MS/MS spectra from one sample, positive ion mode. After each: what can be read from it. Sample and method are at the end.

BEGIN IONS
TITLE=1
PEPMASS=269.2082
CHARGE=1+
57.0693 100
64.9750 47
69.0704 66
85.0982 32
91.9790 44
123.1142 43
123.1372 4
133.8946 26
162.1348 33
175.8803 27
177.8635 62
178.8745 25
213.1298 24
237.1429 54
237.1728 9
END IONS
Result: Small ions: 69.0704 C5H9+, 57.0693 C4H9+. No formula scored well. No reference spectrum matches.

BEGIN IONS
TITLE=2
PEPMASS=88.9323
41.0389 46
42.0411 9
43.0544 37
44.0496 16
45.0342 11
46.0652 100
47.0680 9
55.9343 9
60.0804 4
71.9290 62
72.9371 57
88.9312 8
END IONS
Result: Likely iron adduct ion: FeHO2+. (p = 0.97).

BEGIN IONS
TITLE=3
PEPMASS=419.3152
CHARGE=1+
41.0375 7 C3H5+
43.0536 9 C3H7+
46.0651 4
57.0695 41 C4H9+
71.0854 100 C5H11+
72.0874 5
85.1008 51 C6H13+
121.0287 6 C7H5O2+
149.0224 32 C8H5O3+
150.0220 7
239.0772 6
272.9025 6
283.8986 5
341.7953 5
341.8195 7
END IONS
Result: Tentatively Diisononyl phthalate, CC(C)CCCCCCOC(=O)c1ccccc1C(=O)OCCCCCCC(C)C or a related isomer (C26H42O4, [M+H]+). (p = 0.67).
Ranked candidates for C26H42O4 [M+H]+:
0.67 Diisononyl phthalate, CC(C)CCCCCCOC(=O)c1ccccc1C(=O)OCCCCCCC(C)C
0.08 Bis(3,5,5-trimethylhexyl) phthalate, CC(CCOC(=O)c1ccccc1C(=O)OCCC(C)CC(C)(C)C)CC(C)(C)C
0.25 something else

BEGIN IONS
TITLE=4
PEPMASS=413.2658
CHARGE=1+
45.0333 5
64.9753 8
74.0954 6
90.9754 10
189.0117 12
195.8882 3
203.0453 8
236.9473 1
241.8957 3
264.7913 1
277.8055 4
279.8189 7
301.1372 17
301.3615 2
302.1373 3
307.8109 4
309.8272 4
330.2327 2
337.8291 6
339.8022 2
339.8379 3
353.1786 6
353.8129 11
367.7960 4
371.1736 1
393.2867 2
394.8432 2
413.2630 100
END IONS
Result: Tentative composition C24H38NaO4+.

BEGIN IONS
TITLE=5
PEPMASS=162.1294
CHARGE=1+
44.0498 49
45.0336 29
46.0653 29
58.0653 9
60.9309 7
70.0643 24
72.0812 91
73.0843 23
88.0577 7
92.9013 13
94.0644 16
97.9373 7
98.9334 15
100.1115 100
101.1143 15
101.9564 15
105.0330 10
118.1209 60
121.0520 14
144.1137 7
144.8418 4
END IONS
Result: Small ions: 100.1115 C6H14N+, 58.0653 C3H8N+, 46.0653 C2H8N+, 44.0498 C2H6N+. No formula scored well. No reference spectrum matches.

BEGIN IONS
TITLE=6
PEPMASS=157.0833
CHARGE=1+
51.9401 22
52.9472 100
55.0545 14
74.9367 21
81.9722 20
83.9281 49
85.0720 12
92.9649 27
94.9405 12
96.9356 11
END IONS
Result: Reads as inorganic or metal-containing ion. (p = 0.80).

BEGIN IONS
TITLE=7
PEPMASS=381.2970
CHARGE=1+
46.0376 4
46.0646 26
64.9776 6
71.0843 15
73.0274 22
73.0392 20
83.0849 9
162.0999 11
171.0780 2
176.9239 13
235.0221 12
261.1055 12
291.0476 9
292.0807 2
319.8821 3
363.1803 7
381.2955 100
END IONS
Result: Small ions: 83.0849 C6H11+, 73.0392 C2H5N2O+, 73.0274 C3H5O2+, 46.0646 C2H8N+. No formula scored well. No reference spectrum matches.

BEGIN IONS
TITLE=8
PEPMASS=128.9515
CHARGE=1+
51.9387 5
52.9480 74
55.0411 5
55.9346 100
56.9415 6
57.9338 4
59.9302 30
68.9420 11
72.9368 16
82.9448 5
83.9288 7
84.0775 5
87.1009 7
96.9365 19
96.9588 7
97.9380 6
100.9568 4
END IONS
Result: Reads as inorganic or metal-containing ion. (p = 0.80).

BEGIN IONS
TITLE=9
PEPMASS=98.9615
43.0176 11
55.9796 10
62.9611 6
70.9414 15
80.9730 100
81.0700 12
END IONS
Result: Reads as inorganic or metal-containing ion. (p = 0.80).

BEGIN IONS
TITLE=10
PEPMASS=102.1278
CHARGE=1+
41.0389 9 C3H5+ loss of C3H11N
44.0501 13 C2H6N+ loss of C4H10
46.0294 8
46.0658 52 C2H8N+ loss of C4H8
57.0696 5 C4H9+ loss of C2H7N
58.0655 100 C3H8N+ loss of C3H8
72.0810 8 C4H10N+ loss of C2H6
74.0965 33 C4H12N+ loss of C2H4
102.1269 60 C6H16N+ (precursor)
END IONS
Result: Likely Triethylamine, CCN(CC)CC (C6H15N, [M+H]+). Likely class: Organonitrogen compounds. (p = 0.80).
Ranked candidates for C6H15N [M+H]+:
0.80 Triethylamine, CCN(CC)CC
0.20 something else

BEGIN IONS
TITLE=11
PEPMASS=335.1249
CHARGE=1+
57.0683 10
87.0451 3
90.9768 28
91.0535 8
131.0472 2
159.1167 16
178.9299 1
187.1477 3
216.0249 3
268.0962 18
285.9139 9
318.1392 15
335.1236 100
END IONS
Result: Small ions: 159.1167 C12H15+, 91.0535 C7H7+. No formula scored well. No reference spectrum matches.

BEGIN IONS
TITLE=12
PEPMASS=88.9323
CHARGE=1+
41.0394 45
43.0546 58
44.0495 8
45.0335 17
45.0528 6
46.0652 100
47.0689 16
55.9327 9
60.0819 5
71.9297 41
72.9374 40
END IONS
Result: Likely iron adduct ion: FeHO2+. (p = 0.97).

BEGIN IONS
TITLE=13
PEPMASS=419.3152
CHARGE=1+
43.0541 15 C3H7+
57.0697 44 C4H9+
71.0856 100 C5H11+
72.0888 4
74.0330 6
85.0999 49
93.0313 6
93.0567 5
127.1474 5 C9H19+
149.0233 50 C8H5O3+
150.0270 4
270.7943 5
END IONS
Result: Tentative composition C26H43O4+. The call may need more than this one scan. (p = 0.74).

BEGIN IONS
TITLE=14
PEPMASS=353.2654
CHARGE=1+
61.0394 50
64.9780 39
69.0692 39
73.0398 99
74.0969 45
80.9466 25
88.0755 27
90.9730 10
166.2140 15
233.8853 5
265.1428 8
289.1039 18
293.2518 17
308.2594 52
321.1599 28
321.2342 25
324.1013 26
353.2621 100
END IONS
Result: Small ions: 88.0755 C4H10NO+, 74.0969 C4H12N+, 73.0398 C2H5N2O+, 69.0692 C5H9+. No formula scored well. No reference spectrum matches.

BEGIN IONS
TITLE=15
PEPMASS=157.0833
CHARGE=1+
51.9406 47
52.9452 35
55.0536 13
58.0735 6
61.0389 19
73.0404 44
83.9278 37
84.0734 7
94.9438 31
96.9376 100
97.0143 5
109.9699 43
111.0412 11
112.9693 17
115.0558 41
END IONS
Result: Neutral losses: C2H6O to 111.0412. No formula scored well. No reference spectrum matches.

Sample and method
Organism: Homo sapiens
Instrument: 6545 Q-TOF LC/MS
Project: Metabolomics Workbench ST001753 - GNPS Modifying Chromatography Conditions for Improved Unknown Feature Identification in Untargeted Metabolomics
